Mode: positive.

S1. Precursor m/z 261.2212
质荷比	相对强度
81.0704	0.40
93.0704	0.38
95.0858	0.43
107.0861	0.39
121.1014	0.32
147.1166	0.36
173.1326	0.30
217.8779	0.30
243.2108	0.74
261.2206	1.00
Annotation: A weak lead: FA 18:3, C18H30O2, [M+H-H2O]+. Retention 9.2 min.
Fragment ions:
- 81.0704 C6H9+ (loss of C12H20O)
- 93.0704 C7H9+ (loss of C11H20O)
- 95.0858 C7H11+ (loss of C11H18O)
- 107.0861 C8H11+ (loss of C10H18O)
- 121.1014 C9H13+ (loss of C9H16O)
- 147.1166 C11H15+ (loss of C7H14O)
- 173.1326 C13H17+ (loss of C5H12O)
- 243.2108 C18H27+ (loss of H2O)
- 261.2206 C18H29O+ (precursor)

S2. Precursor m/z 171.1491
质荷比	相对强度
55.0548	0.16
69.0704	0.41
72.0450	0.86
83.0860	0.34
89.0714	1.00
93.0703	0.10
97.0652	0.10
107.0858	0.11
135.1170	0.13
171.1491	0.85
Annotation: Tentatively 3-Cyclohexyl-1,1-dimethylurea, CN(C)C(=O)NC1CCCCC1 or a related isomer (C9H18N2O, [M+H]+). Retention 9.2 min.
Structure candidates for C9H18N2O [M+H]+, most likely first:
- 3-Cyclohexyl-1,1-dimethylurea, CN(C)C(=O)NC1CCCCC1, p=30%
- other, p=70%
Fragment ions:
- 55.0548 C4H7+ (loss of C5H12N2O)
- 69.0704 C5H9+ (loss of C4H10N2O)
- 72.0450 C3H6NO+ (loss of C6H13N)
- 83.0860 C6H11+ (loss of C3H8N2O)
- 89.0714 C3H9N2O+ (loss of C6H10)
- 93.0703 C7H9+ (loss of C2H10N2O)
- 97.0652 C6H9O+ (loss of C3H10N2)
- 107.0858 C8H11+ (loss of CH8N2O)
- 171.1491 C9H19N2O+ (precursor)

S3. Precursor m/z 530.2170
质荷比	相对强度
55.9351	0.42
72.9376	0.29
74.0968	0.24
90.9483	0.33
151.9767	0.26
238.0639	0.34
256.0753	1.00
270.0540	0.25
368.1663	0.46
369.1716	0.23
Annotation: Losses from the precursor: C6H10O5 to 368.1663. Small ions: 74.0968 C4H12N+. No confident formula. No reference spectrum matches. Retention 9.2 min.

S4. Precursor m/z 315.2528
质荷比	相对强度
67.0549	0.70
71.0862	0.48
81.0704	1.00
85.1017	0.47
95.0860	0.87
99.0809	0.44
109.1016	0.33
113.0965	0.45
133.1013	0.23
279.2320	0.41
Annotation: C18H35O4+; most likely C18H34O4 as [M+H]+. No structure assigned. Likely class: Fatty Acyls. Retention 9.3 min.
Fragment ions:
- 67.0549 C5H7+
- 71.0862 C5H11+
- 81.0704 C6H9+
- 85.1017 C6H13+
- 95.0860 C7H11+
- 99.0809 C6H11O+
- 109.1016 C8H13+
- 113.0965 C7H13O+
- 133.1013 C10H13+ (loss of C8H22O4)
- 279.2320 C18H31O2+ (loss of 2 H2O)

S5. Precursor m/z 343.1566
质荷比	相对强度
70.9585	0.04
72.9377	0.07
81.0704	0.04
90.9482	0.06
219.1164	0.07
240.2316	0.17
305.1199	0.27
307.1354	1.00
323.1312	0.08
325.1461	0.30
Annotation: Losses from the precursor: H2O to 325.1461, 2 H2O to 307.1354. No confident formula. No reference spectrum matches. Retention 9.3 min.

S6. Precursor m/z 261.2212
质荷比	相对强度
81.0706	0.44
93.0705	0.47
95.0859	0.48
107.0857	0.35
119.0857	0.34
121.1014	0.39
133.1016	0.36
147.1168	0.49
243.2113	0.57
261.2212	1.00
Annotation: A weak lead: FA 18:3, C18H30O2, [M+H-H2O]+. Retention 9.3 min.
Fragment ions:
- 81.0706 C6H9+ (loss of C12H20O)
- 93.0705 C7H9+ (loss of C11H20O)
- 95.0859 C7H11+ (loss of C11H18O)
- 107.0857 C8H11+ (loss of C10H18O)
- 119.0857 C9H11+ (loss of C9H18O)
- 121.1014 C9H13+ (loss of C9H16O)
- 133.1016 C10H13+ (loss of C8H16O)
- 147.1168 C11H15+ (loss of C7H14O)
- 243.2113 C18H27+ (loss of H2O)
- 261.2212 C18H29O+ (precursor)

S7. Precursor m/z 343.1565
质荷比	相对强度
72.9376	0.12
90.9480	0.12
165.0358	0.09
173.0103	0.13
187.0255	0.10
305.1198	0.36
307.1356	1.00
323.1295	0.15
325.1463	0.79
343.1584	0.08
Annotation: Losses from the precursor: H2O to 325.1463, 2 H2O to 307.1356. No confident formula. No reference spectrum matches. Retention 9.4 min.

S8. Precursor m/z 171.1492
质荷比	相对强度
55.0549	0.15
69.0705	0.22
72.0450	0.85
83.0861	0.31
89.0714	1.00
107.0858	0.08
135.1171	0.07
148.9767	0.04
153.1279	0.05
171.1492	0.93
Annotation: Tentatively 3-Cyclohexyl-1,1-dimethylurea, CN(C)C(=O)NC1CCCCC1 or a related isomer (C9H18N2O, [M+H]+). Retention 9.5 min.
Structure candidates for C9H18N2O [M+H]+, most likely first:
- 3-Cyclohexyl-1,1-dimethylurea, CN(C)C(=O)NC1CCCCC1, p=30%
- other, p=70%
Fragment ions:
- 55.0549 C4H7+ (loss of C5H12N2O)
- 69.0705 C5H9+ (loss of C4H10N2O)
- 72.0450 C3H6NO+ (loss of C6H13N)
- 83.0861 C6H11+ (loss of C3H8N2O)
- 89.0714 C3H9N2O+ (loss of C6H10)
- 107.0858 C8H11+ (loss of CH8N2O)
- 171.1492 C9H19N2O+ (precursor)

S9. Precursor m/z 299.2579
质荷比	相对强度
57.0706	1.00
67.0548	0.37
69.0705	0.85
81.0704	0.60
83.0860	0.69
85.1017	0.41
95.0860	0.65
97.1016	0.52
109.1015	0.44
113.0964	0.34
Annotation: C18H35O3+; most likely C18H34O3 as [M+H]+. No structure assigned. Likely class: Fatty Acyls. Retention 9.6 min.
Fragment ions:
- 57.0706 C4H9+
- 67.0548 C5H7+
- 69.0705 C5H9+
- 81.0704 C6H9+
- 83.0860 C6H11+
- 85.1017 C6H13+
- 95.0860 C7H11+
- 97.1016 C7H13+
- 109.1015 C8H13+ (loss of C10H22O3)
- 113.0964 C7H13O+ (loss of C11H22O2)

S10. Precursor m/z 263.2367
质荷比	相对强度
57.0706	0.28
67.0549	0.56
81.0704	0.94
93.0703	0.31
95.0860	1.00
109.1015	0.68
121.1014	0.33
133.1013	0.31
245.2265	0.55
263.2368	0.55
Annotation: The ion is C18H31O+. Likely class: Fatty Acyls. Retention 9.6 min.
Fragment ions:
- 57.0706 C4H9+
- 67.0549 C5H7+ (loss of C13H24O)
- 81.0704 C6H9+ (loss of C12H22O)
- 93.0703 C7H9+ (loss of C11H22O)
- 95.0860 C7H11+ (loss of C11H20O)
- 109.1015 C8H13+ (loss of C10H18O)
- 121.1014 C9H13+ (loss of C9H18O)
- 133.1013 C10H13+ (loss of C8H18O)
- 245.2265 C18H29+ (loss of H2O)
- 263.2368 C18H31O+ (precursor)

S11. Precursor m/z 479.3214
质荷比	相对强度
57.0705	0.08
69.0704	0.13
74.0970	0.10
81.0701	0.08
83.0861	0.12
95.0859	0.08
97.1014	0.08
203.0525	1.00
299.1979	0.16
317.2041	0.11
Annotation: Small ions: 97.1014 C7H13+, 95.0859 C7H11+, 83.0861 C6H11+, 81.0701 C6H9+, 74.0970 C4H12N+, 69.0704 C5H9+, 57.0705 C4H9+. No confident formula. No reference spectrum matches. Retention 9.7 min.

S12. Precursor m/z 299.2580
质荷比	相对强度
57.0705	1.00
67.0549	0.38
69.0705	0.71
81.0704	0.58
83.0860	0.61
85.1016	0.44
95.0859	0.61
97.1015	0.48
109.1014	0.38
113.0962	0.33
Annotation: C18H35O3+; most likely C18H34O3 as [M+H]+. No structure assigned. Retention 9.8 min.
Fragment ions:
- 57.0705 C4H9+
- 67.0549 C5H7+
- 69.0705 C5H9+
- 81.0704 C6H9+
- 83.0860 C6H11+
- 85.1016 C6H13+
- 95.0859 C7H11+
- 97.1015 C7H13+
- 109.1014 C8H13+ (loss of C10H22O3)
- 113.0962 C7H13O+ (loss of C11H22O2)

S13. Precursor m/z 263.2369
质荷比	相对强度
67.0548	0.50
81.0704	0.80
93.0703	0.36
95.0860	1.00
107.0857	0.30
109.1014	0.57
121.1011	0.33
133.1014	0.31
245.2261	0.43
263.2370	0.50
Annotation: The ion is C18H31O+. Likely class: Fatty Acyls. Retention 9.8 min.
Fragment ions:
- 67.0548 C5H7+ (loss of C13H24O)
- 81.0704 C6H9+ (loss of C12H22O)
- 93.0703 C7H9+ (loss of C11H22O)
- 95.0860 C7H11+ (loss of C11H20O)
- 107.0857 C8H11+ (loss of C10H20O)
- 109.1014 C8H13+ (loss of C10H18O)
- 121.1011 C9H13+ (loss of C9H18O)
- 133.1014 C10H13+ (loss of C8H18O)
- 245.2261 C18H29+ (loss of H2O)
- 263.2370 C18H31O+ (precursor)

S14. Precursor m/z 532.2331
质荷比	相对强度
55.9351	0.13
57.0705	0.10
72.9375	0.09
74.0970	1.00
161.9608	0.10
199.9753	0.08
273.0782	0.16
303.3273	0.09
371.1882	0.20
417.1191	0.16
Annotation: Small ions: 74.0970 C4H12N+, 57.0705 C4H9+. No confident formula. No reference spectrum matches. Retention 9.8 min.

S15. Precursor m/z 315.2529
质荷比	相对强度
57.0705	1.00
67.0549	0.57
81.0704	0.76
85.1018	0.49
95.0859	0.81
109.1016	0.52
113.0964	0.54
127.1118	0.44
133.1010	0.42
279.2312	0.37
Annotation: A weak lead: FA 18:1;O2, C18H34O4, [M+H]+. Retention 9.8 min.
Fragment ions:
- 57.0705 C4H9+
- 67.0549 C5H7+
- 81.0704 C6H9+
- 85.1018 C6H13+
- 95.0859 C7H11+
- 109.1016 C8H13+
- 113.0964 C7H13O+
- 127.1118 C8H15O+ (loss of C10H20O3)
- 133.1010 C10H13+ (loss of C8H22O4)

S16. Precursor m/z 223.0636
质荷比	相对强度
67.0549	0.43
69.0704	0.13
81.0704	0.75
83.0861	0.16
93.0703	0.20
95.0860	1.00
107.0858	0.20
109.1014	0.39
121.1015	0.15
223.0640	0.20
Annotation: Small ions: 107.0858 C8H11+, 95.0860 C7H11+, 93.0703 C7H9+, 83.0861 C6H11+, 81.0704 C6H9+, 69.0704 C5H9+. No confident formula. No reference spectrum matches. Retention 9.9 min.

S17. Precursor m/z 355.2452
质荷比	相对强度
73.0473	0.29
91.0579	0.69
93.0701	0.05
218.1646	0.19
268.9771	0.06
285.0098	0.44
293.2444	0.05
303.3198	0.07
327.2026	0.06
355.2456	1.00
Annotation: Reads as siloxane background ion. Retention 9.9 min.

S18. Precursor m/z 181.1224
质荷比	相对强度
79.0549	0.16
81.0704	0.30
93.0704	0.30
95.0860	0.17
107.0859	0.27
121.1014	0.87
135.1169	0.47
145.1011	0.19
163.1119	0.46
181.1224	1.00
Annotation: Likely Dihydroactinidiolide, CC1(C)CCCC2(C)OC(=O)C=C12 (C11H16O2, [M+H]+). Likely class: Benzofurans. Retention 9.9 min.
Structure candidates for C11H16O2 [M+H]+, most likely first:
- Dihydroactinidiolide, CC1(C)CCCC2(C)OC(=O)C=C12, p=81%
- other, p=19%
Fragment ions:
- 79.0549 C6H7+ (loss of C5H10O2)
- 81.0704 C6H9+ (loss of C5H8O2)
- 93.0704 C7H9+ (loss of C4H8O2)
- 95.0860 C7H11+ (loss of C4H6O2)
- 107.0859 C8H11+ (loss of C3H6O2)
- 121.1014 C9H13+ (loss of C2H4O2)
- 135.1169 C10H15+ (loss of CH2O2)
- 145.1011 C11H13+ (loss of 2 H2O)
- 163.1119 C11H15O+ (loss of H2O)
- 181.1224 C11H17O2+ (precursor)

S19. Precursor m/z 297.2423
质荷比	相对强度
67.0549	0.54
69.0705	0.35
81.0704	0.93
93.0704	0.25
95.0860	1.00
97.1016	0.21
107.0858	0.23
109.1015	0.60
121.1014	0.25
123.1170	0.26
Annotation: A weak lead: FA 18:1;O2, C18H34O4, [M+H-H2O]+. Retention 10.0 min.
Fragment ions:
- 67.0549 C5H7+
- 69.0705 C5H9+
- 81.0704 C6H9+
- 93.0704 C7H9+
- 95.0860 C7H11+
- 97.1016 C7H13+
- 107.0858 C8H11+ (loss of C10H22O3)
- 109.1015 C8H13+ (loss of C10H20O3)
- 121.1014 C9H13+ (loss of C9H20O3)
- 123.1170 C9H15+ (loss of C9H18O3)

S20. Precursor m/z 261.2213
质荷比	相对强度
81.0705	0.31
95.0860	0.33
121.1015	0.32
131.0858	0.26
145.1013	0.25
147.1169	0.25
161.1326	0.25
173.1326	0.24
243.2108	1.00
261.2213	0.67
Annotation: A weak lead: FA 18:3, C18H30O2, [M+H-H2O]+. Retention 10.0 min.
Fragment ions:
- 81.0705 C6H9+ (loss of C12H20O)
- 95.0860 C7H11+ (loss of C11H18O)
- 121.1015 C9H13+ (loss of C9H16O)
- 131.0858 C10H11+ (loss of C8H18O)
- 145.1013 C11H13+ (loss of C7H16O)
- 147.1169 C11H15+ (loss of C7H14O)
- 161.1326 C12H17+ (loss of C6H12O)
- 173.1326 C13H17+ (loss of C5H12O)
- 243.2108 C18H27+ (loss of H2O)
- 261.2213 C18H29O+ (precursor)

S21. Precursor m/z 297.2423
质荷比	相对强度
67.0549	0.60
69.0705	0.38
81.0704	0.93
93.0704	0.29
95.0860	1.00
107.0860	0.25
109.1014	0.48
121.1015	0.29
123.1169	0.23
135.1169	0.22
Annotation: A weak lead: FA 18:1;O2, C18H34O4, [M+H-H2O]+. Retention 10.1 min.
Fragment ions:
- 67.0549 C5H7+
- 69.0705 C5H9+
- 81.0704 C6H9+
- 93.0704 C7H9+
- 95.0860 C7H11+
- 107.0860 C8H11+ (loss of C10H22O3)
- 109.1014 C8H13+ (loss of C10H20O3)
- 121.1015 C9H13+ (loss of C9H20O3)
- 123.1169 C9H15+ (loss of C9H18O3)
- 135.1169 C10H15+ (loss of C8H18O3)

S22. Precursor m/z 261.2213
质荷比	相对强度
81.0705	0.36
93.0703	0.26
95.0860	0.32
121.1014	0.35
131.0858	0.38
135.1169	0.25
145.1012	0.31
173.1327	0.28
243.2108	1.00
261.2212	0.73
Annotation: A weak lead: FA 18:3, C18H30O2, [M+H-H2O]+. Retention 10.1 min.
Fragment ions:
- 81.0705 C6H9+ (loss of C12H20O)
- 93.0703 C7H9+ (loss of C11H20O)
- 95.0860 C7H11+ (loss of C11H18O)
- 121.1014 C9H13+ (loss of C9H16O)
- 131.0858 C10H11+ (loss of C8H18O)
- 135.1169 C10H15+ (loss of C8H14O)
- 145.1012 C11H13+ (loss of C7H16O)
- 173.1327 C13H17+ (loss of C5H12O)
- 243.2108 C18H27+ (loss of H2O)
- 261.2212 C18H29O+ (precursor)

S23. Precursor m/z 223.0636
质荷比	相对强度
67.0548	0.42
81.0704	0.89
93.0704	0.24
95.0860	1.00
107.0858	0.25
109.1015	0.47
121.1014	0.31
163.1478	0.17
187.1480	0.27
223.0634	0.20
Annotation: Small ions: 107.0858 C8H11+, 95.0860 C7H11+, 93.0704 C7H9+, 81.0704 C6H9+, 67.0548 C5H7+. No confident formula. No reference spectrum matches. Retention 10.1 min.

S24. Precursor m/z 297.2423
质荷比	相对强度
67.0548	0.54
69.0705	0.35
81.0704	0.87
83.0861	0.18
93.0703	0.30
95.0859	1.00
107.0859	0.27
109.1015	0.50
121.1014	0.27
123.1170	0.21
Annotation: A weak lead: FA 18:1;O2, C18H34O4, [M+H-H2O]+. Retention 10.2 min.
Fragment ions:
- 67.0548 C5H7+
- 69.0705 C5H9+
- 81.0704 C6H9+
- 83.0861 C6H11+
- 93.0703 C7H9+
- 95.0859 C7H11+
- 107.0859 C8H11+ (loss of C10H22O3)
- 109.1015 C8H13+ (loss of C10H20O3)
- 121.1014 C9H13+ (loss of C9H20O3)
- 123.1170 C9H15+ (loss of C9H18O3)

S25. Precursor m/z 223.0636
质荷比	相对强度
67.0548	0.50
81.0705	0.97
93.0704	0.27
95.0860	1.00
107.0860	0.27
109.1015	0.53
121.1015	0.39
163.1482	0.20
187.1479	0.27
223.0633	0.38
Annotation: Small ions: 107.0860 C8H11+, 95.0860 C7H11+, 93.0704 C7H9+, 81.0705 C6H9+, 67.0548 C5H7+. No confident formula. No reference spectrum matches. Retention 10.2 min.

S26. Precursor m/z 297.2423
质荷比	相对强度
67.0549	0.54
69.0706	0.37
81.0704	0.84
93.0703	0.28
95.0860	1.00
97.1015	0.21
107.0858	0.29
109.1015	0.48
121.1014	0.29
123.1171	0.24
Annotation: A weak lead: FA 18:1;O2, C18H34O4, [M+H-H2O]+. Retention 10.3 min.
Fragment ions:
- 67.0549 C5H7+
- 69.0706 C5H9+
- 81.0704 C6H9+
- 93.0703 C7H9+
- 95.0860 C7H11+
- 97.1015 C7H13+
- 107.0858 C8H11+ (loss of C10H22O3)
- 109.1015 C8H13+ (loss of C10H20O3)
- 121.1014 C9H13+ (loss of C9H20O3)
- 123.1171 C9H15+ (loss of C9H18O3)

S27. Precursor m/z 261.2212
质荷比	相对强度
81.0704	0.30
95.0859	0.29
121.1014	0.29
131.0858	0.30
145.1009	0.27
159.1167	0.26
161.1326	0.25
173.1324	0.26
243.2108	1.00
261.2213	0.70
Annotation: A weak lead: FA 18:3, C18H30O2, [M+H-H2O]+. Retention 10.3 min.
Fragment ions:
- 81.0704 C6H9+ (loss of C12H20O)
- 95.0859 C7H11+ (loss of C11H18O)
- 121.1014 C9H13+ (loss of C9H16O)
- 131.0858 C10H11+ (loss of C8H18O)
- 145.1009 C11H13+ (loss of C7H16O)
- 159.1167 C12H15+ (loss of C6H14O)
- 161.1326 C12H17+ (loss of C6H12O)
- 173.1324 C13H17+ (loss of C5H12O)
- 243.2108 C18H27+ (loss of H2O)
- 261.2213 C18H29O+ (precursor)

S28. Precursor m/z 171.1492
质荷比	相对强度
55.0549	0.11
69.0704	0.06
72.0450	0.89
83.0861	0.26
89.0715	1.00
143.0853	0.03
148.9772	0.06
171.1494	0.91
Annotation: C9H19N2O+; most likely C9H18N2O as [M+H]+. No structure assigned. Retention 10.3 min.
Structure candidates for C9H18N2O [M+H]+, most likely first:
- 3-Cyclohexyl-1,1-dimethylurea, CN(C)C(=O)NC1CCCCC1, p=28%
- other, p=72%
Fragment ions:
- 55.0549 C4H7+ (loss of C5H12N2O)
- 69.0704 C5H9+ (loss of C4H10N2O)
- 72.0450 C3H6NO+ (loss of C6H13N)
- 83.0861 C6H11+ (loss of C3H8N2O)
- 89.0715 C3H9N2O+ (loss of C6H10)
- 171.1494 C9H19N2O+ (precursor)

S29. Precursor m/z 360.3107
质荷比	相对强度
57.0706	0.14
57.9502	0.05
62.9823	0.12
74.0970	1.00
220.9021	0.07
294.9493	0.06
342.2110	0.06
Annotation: Ion formula probably C20H42NO4+. This scan alone may not settle the call. Retention 10.3 min.
Fragment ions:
- 57.0706 C4H9+
- 74.0970 C4H12N+

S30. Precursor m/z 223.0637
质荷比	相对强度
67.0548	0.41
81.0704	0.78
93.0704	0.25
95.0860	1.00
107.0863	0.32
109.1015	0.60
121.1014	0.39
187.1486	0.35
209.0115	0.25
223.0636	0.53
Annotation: Small ions: 107.0863 C8H11+, 95.0860 C7H11+, 93.0704 C7H9+, 81.0704 C6H9+, 67.0548 C5H7+. No confident formula. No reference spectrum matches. Retention 10.3 min.

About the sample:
Source: Phormidium molle SAG 26.99
Mass spectrometer: Q Exactive HF
Study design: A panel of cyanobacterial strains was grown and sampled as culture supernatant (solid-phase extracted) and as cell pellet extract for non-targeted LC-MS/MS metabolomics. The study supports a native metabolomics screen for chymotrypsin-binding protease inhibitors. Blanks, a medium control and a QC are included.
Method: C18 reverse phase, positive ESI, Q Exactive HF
Extract: solid-phase extraction of supernatant
Material: culture supernatant (SPE)
Data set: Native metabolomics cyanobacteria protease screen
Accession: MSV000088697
